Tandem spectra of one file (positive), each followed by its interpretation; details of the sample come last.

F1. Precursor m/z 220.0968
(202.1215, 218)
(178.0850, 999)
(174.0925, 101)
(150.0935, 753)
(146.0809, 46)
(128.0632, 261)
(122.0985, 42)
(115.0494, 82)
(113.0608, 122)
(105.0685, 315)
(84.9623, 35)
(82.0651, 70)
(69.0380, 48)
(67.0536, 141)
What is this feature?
Precursor loses CH2O2 to 174.0925. Small ions: 113.0608 C6H9O2+, 82.0651 C5H8N+, 67.0536 C5H7+. Observed at 641 s.

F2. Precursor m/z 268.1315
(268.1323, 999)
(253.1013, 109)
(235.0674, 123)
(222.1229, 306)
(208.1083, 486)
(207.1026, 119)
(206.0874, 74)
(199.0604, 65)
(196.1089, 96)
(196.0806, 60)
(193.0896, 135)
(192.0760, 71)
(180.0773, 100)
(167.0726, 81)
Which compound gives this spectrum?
Ion C17H18NO2+, likely [M+H]+ of C17H17NO2; structure open. Observed at 641 s.

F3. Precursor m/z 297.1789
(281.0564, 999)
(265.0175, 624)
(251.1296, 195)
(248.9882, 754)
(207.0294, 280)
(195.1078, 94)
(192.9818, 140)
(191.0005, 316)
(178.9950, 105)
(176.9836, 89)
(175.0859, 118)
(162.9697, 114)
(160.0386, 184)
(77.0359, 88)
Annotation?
Best ion formula, uncertain: C15H25N2O4+. Another ion of the same compound would help confirm this. Much of the strong signal is not assigned to this ion. Observed at 641 s.

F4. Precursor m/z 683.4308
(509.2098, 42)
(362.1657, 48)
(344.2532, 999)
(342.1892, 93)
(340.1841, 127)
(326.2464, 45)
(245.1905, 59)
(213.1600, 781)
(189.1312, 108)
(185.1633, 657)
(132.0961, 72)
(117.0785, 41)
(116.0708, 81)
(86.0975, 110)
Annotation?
Small ions: 116.0708 C5H10NO2+, 86.0975 C5H12N+. Observed at 642 s.

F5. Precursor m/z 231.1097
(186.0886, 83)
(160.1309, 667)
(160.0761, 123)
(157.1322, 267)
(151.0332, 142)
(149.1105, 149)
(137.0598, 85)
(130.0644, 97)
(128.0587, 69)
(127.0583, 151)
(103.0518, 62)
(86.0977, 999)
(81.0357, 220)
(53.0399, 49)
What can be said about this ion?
Ion formula C11H16N2NaO2+; adduct and structure open. Another ion of the same compound would help confirm this. Observed at 643 s.

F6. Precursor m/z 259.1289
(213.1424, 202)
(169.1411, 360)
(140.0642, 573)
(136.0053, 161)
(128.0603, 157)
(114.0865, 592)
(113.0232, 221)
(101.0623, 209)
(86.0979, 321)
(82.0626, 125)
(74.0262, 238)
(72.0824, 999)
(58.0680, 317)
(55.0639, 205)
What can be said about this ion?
Small ions: 113.0232 C5H5O3+. Observed at 643 s.

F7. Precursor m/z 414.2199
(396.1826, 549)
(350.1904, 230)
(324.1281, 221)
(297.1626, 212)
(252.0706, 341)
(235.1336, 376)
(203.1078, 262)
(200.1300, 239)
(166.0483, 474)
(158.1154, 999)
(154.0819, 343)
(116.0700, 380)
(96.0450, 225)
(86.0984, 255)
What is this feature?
Small ions: 116.0700 C5H10NO2+, 96.0450 C5H6NO+. Observed at 644 s.

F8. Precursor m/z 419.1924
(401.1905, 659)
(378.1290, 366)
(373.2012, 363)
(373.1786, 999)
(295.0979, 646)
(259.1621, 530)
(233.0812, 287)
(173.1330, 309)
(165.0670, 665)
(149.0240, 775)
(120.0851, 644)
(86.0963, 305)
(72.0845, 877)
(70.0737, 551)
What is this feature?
Small ions: 173.1330 C13H17+, 86.0963 C5H12N+. Often a marker: 86.0963 (leucine or isoleucine immonium); isomers are possible. Observed at 644 s.

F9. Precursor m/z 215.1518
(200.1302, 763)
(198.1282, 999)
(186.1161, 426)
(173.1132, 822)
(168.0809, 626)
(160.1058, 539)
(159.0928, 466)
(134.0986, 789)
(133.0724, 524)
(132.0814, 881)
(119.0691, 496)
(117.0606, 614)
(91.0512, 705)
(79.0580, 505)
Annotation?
Not annotated. Observed at 645 s.

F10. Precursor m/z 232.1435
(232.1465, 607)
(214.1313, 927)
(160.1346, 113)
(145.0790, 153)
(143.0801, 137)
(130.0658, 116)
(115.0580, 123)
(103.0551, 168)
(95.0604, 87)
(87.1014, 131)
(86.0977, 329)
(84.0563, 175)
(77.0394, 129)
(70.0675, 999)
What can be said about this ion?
Small ions: 130.0658 C9H8N+, 103.0551 C8H7+, 95.0604 C5H7N2+, 77.0394 C6H5+. Observed at 645 s.

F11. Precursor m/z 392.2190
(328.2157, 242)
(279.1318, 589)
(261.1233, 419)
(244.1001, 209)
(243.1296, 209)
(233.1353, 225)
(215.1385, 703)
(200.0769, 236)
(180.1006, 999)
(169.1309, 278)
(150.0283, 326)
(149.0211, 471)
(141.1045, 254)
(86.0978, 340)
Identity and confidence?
Best ion formula, uncertain: C17H32N3O7+. The selected precursor is its M+2 isotope peak. Observed at 646 s.

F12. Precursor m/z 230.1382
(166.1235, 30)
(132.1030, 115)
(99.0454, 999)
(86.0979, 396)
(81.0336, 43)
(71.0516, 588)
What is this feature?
Ion formula C11H20NO4+; adduct and structure open. A better scan would help confirm this. Observed at 650 s.

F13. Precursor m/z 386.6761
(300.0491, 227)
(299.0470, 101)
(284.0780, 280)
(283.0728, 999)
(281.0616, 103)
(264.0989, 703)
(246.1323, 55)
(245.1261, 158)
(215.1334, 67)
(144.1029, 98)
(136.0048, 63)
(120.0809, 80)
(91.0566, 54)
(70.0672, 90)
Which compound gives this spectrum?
Small ions: 144.1029 C7H14NO2+, 120.0809 C8H10N+. Observed at 651 s.

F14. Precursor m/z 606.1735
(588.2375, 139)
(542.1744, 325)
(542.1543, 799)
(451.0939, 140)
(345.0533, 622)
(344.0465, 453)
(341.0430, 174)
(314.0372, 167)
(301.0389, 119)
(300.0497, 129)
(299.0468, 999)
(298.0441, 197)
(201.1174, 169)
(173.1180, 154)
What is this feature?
Small ions: 173.1180 C9H17O3+. Observed at 652 s.

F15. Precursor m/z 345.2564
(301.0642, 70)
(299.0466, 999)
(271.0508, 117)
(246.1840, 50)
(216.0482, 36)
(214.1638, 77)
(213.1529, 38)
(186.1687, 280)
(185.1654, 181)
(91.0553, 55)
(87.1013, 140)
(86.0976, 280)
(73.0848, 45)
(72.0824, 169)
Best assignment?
Ion formula C17H34N3O4+; adduct and structure open. The selected precursor is its M+1 isotope peak. Observed at 653 s.

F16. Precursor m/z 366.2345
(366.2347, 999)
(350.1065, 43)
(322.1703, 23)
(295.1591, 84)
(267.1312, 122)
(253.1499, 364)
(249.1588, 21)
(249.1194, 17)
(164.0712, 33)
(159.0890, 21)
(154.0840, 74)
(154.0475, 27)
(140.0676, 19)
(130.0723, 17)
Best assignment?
Ion formula C17H33N3NaO4+; adduct and structure open. Another ion of the same compound would help confirm this. Observed at 653 s.

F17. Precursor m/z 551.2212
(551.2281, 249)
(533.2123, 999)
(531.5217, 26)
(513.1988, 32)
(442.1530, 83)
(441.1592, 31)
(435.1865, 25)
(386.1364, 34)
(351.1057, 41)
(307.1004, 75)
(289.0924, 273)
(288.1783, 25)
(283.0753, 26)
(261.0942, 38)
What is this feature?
Precursor loses H2O to 533.2123. Formula candidates: C30H35N2O6S+ (87% of fragment height). Observed at 653 s.

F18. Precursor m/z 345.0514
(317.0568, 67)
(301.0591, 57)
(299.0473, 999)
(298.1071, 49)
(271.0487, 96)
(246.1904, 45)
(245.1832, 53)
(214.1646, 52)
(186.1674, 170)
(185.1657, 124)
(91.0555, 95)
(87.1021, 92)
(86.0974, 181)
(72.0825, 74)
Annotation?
Precursor loses CH2O2 to 299.0473. Small ions: 86.0974 C5H12N+. Often a marker: 86.0974 (leucine or isoleucine immonium); isomers are possible. Observed at 655 s.

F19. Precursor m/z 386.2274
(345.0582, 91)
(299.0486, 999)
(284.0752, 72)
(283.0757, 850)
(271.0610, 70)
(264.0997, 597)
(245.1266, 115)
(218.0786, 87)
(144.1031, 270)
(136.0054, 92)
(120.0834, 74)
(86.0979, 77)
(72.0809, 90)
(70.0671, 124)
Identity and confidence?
Small ions: 144.1031 C7H14NO2+, 72.0809 C4H10N+. Observed at 655 s.

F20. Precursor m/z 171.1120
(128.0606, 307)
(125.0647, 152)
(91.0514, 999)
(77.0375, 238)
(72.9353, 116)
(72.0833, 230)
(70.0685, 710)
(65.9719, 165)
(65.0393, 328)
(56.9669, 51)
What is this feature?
Ion formula C8H15N2O2+; adduct and structure open. Much of the strong signal is not assigned to this ion. Observed at 656 s.

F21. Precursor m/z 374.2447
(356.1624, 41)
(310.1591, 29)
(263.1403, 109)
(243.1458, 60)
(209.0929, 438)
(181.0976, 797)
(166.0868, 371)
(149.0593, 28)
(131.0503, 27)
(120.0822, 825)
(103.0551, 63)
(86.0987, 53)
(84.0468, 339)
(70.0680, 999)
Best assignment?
Best ion formula, uncertain: C17H33N4O5+. The selected precursor is its M+1 isotope peak. Observed at 657 s.

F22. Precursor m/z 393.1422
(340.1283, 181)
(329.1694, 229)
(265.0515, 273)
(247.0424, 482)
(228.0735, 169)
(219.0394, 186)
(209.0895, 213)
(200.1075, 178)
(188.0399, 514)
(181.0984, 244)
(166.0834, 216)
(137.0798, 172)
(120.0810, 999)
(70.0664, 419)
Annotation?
Small ions: 120.0810 C8H10N+. Often a marker: 120.0810 (phenylalanine immonium); isomers are possible. Observed at 657 s.

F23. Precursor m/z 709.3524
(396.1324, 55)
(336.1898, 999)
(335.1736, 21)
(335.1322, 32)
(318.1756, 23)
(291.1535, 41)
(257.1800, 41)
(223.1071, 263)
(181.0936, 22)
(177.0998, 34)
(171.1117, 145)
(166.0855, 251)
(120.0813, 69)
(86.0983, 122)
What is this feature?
Small ions: 120.0813 C8H10N+. Observed at 659 s.

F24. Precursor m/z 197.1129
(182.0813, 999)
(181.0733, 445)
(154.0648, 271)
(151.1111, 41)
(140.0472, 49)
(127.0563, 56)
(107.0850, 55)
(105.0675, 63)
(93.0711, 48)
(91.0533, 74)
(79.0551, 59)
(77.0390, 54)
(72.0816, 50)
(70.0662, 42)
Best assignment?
Small ions: 79.0551 C6H7+, 77.0390 C6H5+. Observed at 659 s.

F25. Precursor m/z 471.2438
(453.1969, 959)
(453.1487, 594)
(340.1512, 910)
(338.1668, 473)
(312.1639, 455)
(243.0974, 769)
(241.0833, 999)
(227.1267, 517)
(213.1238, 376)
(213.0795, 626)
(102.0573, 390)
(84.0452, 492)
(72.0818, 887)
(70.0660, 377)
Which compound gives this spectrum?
Small ions: 84.0452 C4H6NO+, 72.0818 C4H10N+, 70.0660 C4H8N+. Often a marker: 84.0452 (glutamate or glutamine fragment), 70.0660 (proline immonium); isomers are possible. Observed at 660 s.

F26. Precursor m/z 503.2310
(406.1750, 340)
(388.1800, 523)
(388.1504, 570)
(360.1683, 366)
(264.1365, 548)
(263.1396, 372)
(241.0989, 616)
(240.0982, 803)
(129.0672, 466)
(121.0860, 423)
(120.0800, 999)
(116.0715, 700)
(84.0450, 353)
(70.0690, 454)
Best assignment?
Ion C24H32N5O7+, likely [M+H]+ of C24H31N5O7; structure open. The selected precursor is its M+1 isotope peak. Observed at 660 s.

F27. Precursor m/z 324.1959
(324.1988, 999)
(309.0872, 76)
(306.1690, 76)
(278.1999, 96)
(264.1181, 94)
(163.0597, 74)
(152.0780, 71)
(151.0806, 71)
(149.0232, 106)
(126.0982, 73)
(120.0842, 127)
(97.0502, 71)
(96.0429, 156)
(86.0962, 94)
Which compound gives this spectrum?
Small ions: 97.0502 C3H5N4+, 86.0962 C5H12N+. Often a marker: 86.0962 (leucine or isoleucine immonium); isomers are possible. Observed at 661 s.

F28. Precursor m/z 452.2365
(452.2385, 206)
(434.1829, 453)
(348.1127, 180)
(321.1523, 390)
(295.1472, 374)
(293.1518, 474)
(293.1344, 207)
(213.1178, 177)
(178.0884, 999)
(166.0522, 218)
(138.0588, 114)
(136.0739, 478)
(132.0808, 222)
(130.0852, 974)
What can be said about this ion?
Small ions: 132.0808 C9H10N+. Observed at 661 s.

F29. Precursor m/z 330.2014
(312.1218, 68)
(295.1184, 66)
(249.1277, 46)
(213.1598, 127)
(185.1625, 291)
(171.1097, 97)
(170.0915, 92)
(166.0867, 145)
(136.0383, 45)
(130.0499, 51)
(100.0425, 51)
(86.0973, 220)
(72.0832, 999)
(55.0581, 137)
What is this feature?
Small ions: 130.0499 C5H8NO3+, 86.0973 C5H12N+. Often a marker: 86.0973 (leucine or isoleucine immonium); isomers are possible. Observed at 662 s.

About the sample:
Source given for the study: vinegar
Instrument: Agilent 5977B,  TripleTOF5600
Sample metadata: material: commercial vinegar
Title: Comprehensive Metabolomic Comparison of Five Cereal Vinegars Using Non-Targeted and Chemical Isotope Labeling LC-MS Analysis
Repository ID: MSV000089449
